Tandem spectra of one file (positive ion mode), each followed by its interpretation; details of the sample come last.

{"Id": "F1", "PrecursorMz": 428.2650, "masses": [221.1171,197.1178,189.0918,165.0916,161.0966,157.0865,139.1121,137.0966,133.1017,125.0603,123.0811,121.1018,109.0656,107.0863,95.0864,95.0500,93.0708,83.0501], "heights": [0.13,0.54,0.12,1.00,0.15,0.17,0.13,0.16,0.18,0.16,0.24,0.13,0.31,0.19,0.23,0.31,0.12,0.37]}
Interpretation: Likely formula C22H37NO7 ([M+H]+, ion C22H38NO7+). Estimated probability 0.88. RT 8.4 min.
Peaks: 197.1178: C11H17O3+; 189.0918: C12H13O2+; 165.0916: C10H13O2+; 161.0966: C11H13O+; 157.0865: C8H13O3+; 139.1121: C9H15O+; 137.0966: C9H13O+; 125.0603: C7H9O2+; 109.0656: C7H9O+; 107.0863: C8H11+; 95.0864: C7H11+; 95.0500: C6H7O+; 93.0708: C7H9+; 83.0501: C5H7O+

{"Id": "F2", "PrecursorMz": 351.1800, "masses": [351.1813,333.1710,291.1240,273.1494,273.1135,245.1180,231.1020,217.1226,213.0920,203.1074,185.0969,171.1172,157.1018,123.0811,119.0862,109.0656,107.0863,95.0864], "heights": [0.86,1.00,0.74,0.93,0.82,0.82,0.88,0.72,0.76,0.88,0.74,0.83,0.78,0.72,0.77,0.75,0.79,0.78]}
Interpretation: Likely formula C19H26O6 ([M+H]+, ion C19H27O6+). Estimated probability 0.83. RT 8.3 min.
Peaks: 351.1813: precursor; 333.1710: C19H25O5+ (H2O lost); 291.1240: C16H19O5+ (C3H8O lost); 273.1135: C16H17O4+ (C3H10O2 lost); 245.1180: C15H17O3+; 203.1074: C13H15O2+; 185.0969: C13H13O+; 171.1172: C13H15+; 157.1018: C12H13+; 119.0862: C9H11+; 109.0656: C7H9O+; 107.0863: C8H11+; 95.0864: C7H11+

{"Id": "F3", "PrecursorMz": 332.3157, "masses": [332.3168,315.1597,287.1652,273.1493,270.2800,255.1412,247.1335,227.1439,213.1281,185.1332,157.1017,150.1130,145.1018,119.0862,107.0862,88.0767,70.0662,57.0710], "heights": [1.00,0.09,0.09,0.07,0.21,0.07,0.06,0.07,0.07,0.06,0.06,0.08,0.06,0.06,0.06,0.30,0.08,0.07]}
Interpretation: Tentative composition C19H42NO3+. RT 8.3 min.

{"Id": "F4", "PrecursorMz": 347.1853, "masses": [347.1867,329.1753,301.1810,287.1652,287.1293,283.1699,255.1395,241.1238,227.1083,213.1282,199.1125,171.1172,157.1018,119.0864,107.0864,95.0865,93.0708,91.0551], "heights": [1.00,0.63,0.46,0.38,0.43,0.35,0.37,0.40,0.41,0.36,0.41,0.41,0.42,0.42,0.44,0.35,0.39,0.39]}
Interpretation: Likely formula C20H26O5 ([M+H]+, ion C20H27O5+). Estimated probability 0.71. RT 8.3 min.
Peaks: 347.1867: precursor; 301.1810: C19H25O3+ (CH2O2 lost); 287.1293: C17H19O4+ (C3H8O lost); 255.1395: C17H19O2+ (C3H8O3 lost); 241.1238: C16H17O2+; 227.1083: C15H15O2+; 213.1282: C15H17O+; 199.1125: C14H15O+; 171.1172: C13H15+; 157.1018: C12H13+; 119.0864: C9H11+; 107.0864: C8H11+; 95.0865: C7H11+; 93.0708: C7H9+; 91.0551: C7H7+

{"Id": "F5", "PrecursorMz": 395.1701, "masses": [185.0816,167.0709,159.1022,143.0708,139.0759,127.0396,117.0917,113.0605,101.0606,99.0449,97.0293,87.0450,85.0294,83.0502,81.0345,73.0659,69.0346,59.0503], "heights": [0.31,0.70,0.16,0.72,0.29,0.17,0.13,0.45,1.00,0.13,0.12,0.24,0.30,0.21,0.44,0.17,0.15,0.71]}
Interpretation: Likely formula C20H26O8 ([M+H]+, ion C20H27O8+). Estimated probability 0.72. RT 8.4 min.
Peaks: 185.0816: C9H13O4+; 167.0709: C9H11O3+; 159.1022: C8H15O3+; 143.0708: C7H11O3+; 139.0759: C8H11O2+; 127.0396: C6H7O3+; 117.0917: C6H13O2+; 113.0605: C6H9O2+; 101.0606: C5H9O2+; 99.0449: C5H7O2+; 97.0293: C5H5O2+; 87.0450: C4H7O2+; 85.0294: C4H5O2+; 83.0502: C5H7O+; 81.0345: C5H5O+; 73.0659: C4H9O+; 69.0346: C4H5O+; 59.0503: C3H7O+

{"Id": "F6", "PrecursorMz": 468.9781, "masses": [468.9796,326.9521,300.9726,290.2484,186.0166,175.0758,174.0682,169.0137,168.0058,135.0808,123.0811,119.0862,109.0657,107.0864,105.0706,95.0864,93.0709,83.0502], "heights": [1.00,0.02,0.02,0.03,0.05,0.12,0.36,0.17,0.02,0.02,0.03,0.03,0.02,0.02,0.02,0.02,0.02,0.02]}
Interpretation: Small ions: 119.0862 C9H11+, 109.0657 C7H9O+, 107.0864 C8H11+, 105.0706 C8H9+, 95.0864 C7H11+, 93.0709 C7H9+, 83.0502 C5H7O+. RT 8.4 min.

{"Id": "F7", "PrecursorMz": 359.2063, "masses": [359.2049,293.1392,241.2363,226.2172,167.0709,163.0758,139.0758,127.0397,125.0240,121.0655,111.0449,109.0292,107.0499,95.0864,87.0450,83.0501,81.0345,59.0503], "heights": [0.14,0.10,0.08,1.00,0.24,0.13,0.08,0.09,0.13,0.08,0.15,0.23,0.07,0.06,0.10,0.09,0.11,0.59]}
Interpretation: Tentative composition C18H31O7+. Estimated probability 0.75. RT 8.4 min.
Peaks: 359.2049: precursor; 167.0709: C9H11O3+; 163.0758: C10H11O2+; 139.0758: C8H11O2+; 127.0397: C6H7O3+; 125.0240: C6H5O3+; 121.0655: C8H9O+; 111.0449: C6H7O2+; 109.0292: C6H5O2+; 107.0499: C7H7O+; 95.0864: C7H11+; 87.0450: C4H7O2+; 83.0501: C5H7O+; 81.0345: C5H5O+; 59.0503: C3H7O+

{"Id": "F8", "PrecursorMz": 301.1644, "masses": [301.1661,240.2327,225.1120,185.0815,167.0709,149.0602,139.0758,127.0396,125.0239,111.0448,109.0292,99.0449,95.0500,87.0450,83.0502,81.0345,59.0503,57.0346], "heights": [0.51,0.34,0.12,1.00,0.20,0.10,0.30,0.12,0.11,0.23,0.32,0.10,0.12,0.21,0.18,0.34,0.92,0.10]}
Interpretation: Likely formula C15H24O6 ([M+H]+, ion C15H25O6+). Estimated probability 0.79. RT 8.5 min.
Peaks: 301.1661: precursor; 185.0815: C9H13O4+; 167.0709: C9H11O3+; 149.0602: C9H9O2+; 139.0758: C8H11O2+; 127.0396: C6H7O3+; 125.0239: C6H5O3+; 111.0448: C6H7O2+; 109.0292: C6H5O2+; 99.0449: C5H7O2+; 95.0500: C6H7O+; 87.0450: C4H7O2+; 83.0502: C5H7O+; 81.0345: C5H5O+; 59.0503: C3H7O+; 57.0346: C3H5O+
Ranked candidates for C15H24O6 [M+H]+: 0.14 CC1(C)OC2C3OC(C)(C)OC3C3OC(C)(C)OC3C2O1; 0.04 C=CCOCC1OC2OC(C)(C)OC2C2OC(C)(C)OC12; 0.82 something else

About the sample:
Source given for the study: environmental samples
Sample metadata: material: algae extract 5% in marine DOM; method: laboratory 12; extract: PPL solid-phase extraction
Data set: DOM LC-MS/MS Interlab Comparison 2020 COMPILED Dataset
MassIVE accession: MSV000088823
